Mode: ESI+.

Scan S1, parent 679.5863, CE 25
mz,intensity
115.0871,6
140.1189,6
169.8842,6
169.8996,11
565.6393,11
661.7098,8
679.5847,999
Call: Reads as inorganic or metal-containing ion. Retention 12.6 min.

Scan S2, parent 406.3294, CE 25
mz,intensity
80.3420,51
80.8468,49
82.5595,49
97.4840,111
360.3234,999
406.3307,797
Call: Tentative composition C23H45NNaO3+. A better scan would help confirm this. Retention 12.6 min.

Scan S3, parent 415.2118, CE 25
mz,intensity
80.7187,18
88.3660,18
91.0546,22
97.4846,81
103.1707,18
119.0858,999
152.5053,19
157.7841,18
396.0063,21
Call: Tentative composition C24H31O6+. Retention 12.6 min.
Peak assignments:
  119.0858 C9H11+
Chance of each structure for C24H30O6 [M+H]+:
  CCc1ccc(C2OC3COC(c4ccc(CC)cc4)OC3C(C(O)CO)O2)cc1, p=0.27
  Dimethyldibenzylidene sorbitol, Cc1ccc(C2OC3COC(c4ccc(C)c(C)c4)OC3C(C(O)CO)O2)cc1C, p=0.11
  not listed, p=0.62

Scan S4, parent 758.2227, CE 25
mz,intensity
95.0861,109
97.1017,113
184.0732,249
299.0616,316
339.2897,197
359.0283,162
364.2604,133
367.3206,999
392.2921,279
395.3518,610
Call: Low-mass fragments fit 97.1017 C7H13+, 95.0861 C7H11+. No formula scored well. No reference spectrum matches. The spectrum may be mixed. Retention 12.6 min.

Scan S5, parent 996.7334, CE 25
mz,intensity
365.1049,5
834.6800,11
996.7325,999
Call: Composition C54H103NNaO13+; not identified further. Retention 12.6 min.

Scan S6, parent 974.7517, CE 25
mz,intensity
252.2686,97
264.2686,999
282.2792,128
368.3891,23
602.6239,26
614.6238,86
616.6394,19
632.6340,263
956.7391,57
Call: Composition C54H104NO13+; not identified further. Retention 12.6 min.

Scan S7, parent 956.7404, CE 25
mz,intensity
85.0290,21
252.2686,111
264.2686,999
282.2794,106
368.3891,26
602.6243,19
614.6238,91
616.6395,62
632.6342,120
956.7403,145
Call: Composition C54H102NO12+; not identified further. Retention 12.6 min.

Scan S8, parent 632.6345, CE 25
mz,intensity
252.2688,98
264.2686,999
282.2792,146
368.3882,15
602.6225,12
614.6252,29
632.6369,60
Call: Composition C42H82NO2+; not identified further. Retention 12.6 min.

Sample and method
Instrument: Thermo Q Exactive Orbitrap
Run type: pooled QC
Method: positive ion mode
Sample metadata: chromatography: Reversed phase; ACQUITY UPLC CSH C18 (150 x 2.1mm,1.7um); material: Renal cancer cells (RCC4); sample source: Renal cancer cells (RCC4) Factor Value[Ion
Data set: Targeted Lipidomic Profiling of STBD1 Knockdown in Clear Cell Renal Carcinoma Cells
